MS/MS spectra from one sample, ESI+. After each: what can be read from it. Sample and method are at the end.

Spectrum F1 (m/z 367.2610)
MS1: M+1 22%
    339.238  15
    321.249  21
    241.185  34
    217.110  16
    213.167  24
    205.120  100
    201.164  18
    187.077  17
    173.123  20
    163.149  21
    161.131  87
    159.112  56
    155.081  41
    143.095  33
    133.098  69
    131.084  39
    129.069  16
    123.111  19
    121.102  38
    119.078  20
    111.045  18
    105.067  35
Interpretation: Tentative composition C25H35O2+. Much of the strong signal is not assigned to this ion. RT 92 s. CE 20.

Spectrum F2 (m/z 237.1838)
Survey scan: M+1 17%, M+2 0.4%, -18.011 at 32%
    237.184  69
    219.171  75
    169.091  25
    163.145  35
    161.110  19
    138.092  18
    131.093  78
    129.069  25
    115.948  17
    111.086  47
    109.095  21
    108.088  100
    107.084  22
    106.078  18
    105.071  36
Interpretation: Composition C15H25O2+; not identified further. Much of the strong signal is not assigned to this ion. RT 139 s. CE 20.

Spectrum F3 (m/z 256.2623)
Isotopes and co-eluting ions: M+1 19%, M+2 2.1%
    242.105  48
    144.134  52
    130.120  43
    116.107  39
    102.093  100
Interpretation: Tentative composition C16H34NO+. This scan alone may not settle the call. RT 142 s. CE 20.

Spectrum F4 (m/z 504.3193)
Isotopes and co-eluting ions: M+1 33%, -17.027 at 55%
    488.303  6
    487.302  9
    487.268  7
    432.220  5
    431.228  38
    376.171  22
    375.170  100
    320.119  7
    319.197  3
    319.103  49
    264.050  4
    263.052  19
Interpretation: Tentative composition C29H47NO4P+. Another ion of the same compound would help confirm this. RT 108 s. CE 20.

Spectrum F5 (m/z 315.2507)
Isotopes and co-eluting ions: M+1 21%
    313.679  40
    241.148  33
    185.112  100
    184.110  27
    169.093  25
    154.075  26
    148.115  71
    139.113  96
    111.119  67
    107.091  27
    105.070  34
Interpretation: Tentative composition C18H35O4+. Much of the strong signal is not assigned to this ion. RT 139 s. CE 20.

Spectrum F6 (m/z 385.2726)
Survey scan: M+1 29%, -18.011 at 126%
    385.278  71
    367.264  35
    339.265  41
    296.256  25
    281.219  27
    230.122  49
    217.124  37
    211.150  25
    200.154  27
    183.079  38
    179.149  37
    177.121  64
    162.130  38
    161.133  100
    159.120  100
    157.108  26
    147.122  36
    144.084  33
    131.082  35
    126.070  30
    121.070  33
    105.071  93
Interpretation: Mass differences fit H2O to 367.264. Small ions: 161.133 C12H17+, 105.071 C8H9+. Formula: undetermined. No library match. RT 92 s. CE 20.

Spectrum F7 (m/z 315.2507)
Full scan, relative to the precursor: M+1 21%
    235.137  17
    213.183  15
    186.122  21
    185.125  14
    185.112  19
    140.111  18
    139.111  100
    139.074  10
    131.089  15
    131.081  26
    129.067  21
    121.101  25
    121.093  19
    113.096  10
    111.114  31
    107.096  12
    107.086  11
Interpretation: Ion C18H35O4+, likely [M+H]+ of C18H34O4; structure open. Much of the strong signal is not assigned to this ion. RT 139 s. CE 20.

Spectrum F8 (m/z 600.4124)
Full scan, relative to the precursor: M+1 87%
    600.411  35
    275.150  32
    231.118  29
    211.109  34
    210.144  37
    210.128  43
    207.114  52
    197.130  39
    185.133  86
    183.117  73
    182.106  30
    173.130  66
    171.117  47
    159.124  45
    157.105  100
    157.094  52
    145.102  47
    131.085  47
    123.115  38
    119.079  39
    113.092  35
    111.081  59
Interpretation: Small ions: 171.117 C13H15+, 145.102 C11H13+, 111.081 C7H11O+. Formula: undetermined. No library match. RT 143 s. CE 20.

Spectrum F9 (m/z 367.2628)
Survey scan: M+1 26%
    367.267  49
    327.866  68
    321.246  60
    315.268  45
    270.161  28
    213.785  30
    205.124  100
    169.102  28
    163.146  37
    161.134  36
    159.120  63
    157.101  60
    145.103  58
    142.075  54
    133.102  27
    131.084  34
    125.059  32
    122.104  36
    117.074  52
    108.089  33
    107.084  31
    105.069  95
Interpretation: Tentative composition C25H35O2+. This scan alone may not settle the call. Much of the strong signal is not assigned to this ion. RT 91 s. CE 20.

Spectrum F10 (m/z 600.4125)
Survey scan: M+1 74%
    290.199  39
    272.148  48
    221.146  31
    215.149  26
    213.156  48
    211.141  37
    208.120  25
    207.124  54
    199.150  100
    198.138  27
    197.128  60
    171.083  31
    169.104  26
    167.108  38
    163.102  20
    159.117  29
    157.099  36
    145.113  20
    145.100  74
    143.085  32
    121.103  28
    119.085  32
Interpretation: Small ions: 159.117 C12H15+, 119.085 C9H11+. Formula: undetermined. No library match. RT 144 s. CE 20.

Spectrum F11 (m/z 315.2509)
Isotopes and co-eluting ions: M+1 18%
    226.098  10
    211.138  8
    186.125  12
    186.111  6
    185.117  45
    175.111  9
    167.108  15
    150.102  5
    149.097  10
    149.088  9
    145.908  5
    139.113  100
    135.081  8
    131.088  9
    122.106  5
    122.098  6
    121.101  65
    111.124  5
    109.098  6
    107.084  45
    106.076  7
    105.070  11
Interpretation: [M+H]+ of C18H34O4; best candidate, uncertain: Dibutyl sebacate, CCCCOC(=O)CCCCCCCCC(=O)OCCCC. RT 136 s. CE 20.
Chance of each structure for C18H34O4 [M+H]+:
0.60 Dibutyl sebacate, CCCCOC(=O)CCCCCCCCC(=O)OCCCC
0.06 bis(2-methylpropyl) decanedioate, CC(C)COC(=O)CCCCCCCCC(=O)OCC(C)C
0.34 something else
Peak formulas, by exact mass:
185.117: C10H17O3+ (C8H18O lost)
167.108: C10H15O2+ (C8H20O2 lost)
149.097: C10H13O+ (C8H22O3 lost)
139.113: C9H15O+ (C9H20O3 lost)
135.081: C9H11O+ (C9H24O3 lost)
105.070: C8H9+

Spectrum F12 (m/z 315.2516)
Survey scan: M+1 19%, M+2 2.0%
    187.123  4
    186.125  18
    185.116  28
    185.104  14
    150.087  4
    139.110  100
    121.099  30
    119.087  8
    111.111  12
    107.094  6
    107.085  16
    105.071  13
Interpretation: Ion C18H35O4+, likely [M+H]+ of C18H34O4; structure open. Much of the strong signal is not assigned to this ion. RT 138 s. CE 20.

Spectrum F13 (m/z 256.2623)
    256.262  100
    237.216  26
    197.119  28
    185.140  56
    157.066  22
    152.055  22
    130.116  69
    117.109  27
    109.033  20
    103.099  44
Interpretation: Tentative composition C16H34NO+. This scan alone may not settle the call. Much of the strong signal is not assigned to this ion. RT 143 s. CE 20.

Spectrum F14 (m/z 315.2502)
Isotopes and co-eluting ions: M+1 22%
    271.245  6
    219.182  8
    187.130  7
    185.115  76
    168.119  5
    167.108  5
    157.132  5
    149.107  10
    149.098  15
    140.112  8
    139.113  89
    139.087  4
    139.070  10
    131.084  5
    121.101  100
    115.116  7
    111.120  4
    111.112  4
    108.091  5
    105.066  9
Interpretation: [M+H]+ of C18H34O4; best candidate, uncertain: Dibutyl sebacate, CCCCOC(=O)CCCCCCCCC(=O)OCCCC. This scan alone may not settle the call. RT 137 s. CE 20.
Chance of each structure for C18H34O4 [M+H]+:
0.58 Dibutyl sebacate, CCCCOC(=O)CCCCCCCCC(=O)OCCCC
0.05 bis(2-methylpropyl) decanedioate, CC(C)COC(=O)CCCCCCCCC(=O)OCC(C)C
0.37 something else
Peak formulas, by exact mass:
139.113: C9H15O+ (C9H20O3 lost)

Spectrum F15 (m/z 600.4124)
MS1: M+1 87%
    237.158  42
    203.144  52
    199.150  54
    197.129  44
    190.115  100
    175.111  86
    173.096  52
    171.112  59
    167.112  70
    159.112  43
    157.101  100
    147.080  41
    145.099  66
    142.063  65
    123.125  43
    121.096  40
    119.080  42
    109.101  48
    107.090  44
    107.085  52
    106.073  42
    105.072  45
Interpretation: Small ions: 157.101 C12H13+, 119.080 C4H11N2O2+, 109.101 C8H13+, 107.085 C8H11+. Formula: undetermined. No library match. RT 144 s. CE 20.

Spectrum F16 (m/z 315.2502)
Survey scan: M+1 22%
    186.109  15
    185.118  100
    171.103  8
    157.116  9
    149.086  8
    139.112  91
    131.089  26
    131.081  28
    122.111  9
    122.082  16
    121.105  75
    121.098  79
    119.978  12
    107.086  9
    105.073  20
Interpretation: Composition C18H35O4+; not identified further. This scan alone may not settle the call. Much of the strong signal is not assigned to this ion. RT 137 s. CE 20.

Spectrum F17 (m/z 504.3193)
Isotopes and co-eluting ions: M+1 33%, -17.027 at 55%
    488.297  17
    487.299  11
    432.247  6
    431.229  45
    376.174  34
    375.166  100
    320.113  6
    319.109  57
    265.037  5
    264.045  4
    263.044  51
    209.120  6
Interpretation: Tentative composition C29H47NO4P+. Another ion of the same compound would help confirm this. Much of the strong signal is not assigned to this ion. RT 108 s. CE 20.

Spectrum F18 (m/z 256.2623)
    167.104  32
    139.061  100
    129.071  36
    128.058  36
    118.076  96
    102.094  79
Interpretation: Tentative composition C16H34NO+. This scan alone may not settle the call. Much of the strong signal is not assigned to this ion. RT 143 s. CE 20.

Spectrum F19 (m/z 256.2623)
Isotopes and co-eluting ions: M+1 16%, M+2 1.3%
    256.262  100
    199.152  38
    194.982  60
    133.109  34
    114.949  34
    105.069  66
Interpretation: Tentative composition C16H34NO+. RT 142 s. CE 20.

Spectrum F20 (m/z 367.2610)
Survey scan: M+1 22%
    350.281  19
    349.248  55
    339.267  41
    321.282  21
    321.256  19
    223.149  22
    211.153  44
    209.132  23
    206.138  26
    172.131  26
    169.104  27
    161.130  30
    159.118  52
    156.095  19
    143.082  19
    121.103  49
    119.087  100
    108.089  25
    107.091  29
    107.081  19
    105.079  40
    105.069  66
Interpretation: Tentative composition C25H35O2+. Much of the strong signal is not assigned to this ion. RT 92 s. CE 20.

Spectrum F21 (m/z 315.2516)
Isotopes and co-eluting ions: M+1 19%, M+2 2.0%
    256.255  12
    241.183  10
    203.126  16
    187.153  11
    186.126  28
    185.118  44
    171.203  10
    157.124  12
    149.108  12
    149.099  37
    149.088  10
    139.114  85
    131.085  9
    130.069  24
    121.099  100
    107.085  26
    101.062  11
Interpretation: Composition C18H35O4+; not identified further. This scan alone may not settle the call. Much of the strong signal is not assigned to this ion. RT 138 s. CE 20.

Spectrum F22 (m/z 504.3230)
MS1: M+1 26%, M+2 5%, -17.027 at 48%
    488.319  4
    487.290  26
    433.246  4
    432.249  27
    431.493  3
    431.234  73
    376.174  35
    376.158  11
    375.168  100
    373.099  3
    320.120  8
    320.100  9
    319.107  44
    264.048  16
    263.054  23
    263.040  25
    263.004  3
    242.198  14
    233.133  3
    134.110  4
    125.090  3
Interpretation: Tentative composition C29H47NO4P+. Another ion of the same compound would help confirm this. RT 109 s. CE 20.

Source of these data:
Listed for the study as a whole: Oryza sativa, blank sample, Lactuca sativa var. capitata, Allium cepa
MS platform: Waters Xevo G2 Q-Tof
Run details: organism: Laurus nobilis; tissue: leaf
Title: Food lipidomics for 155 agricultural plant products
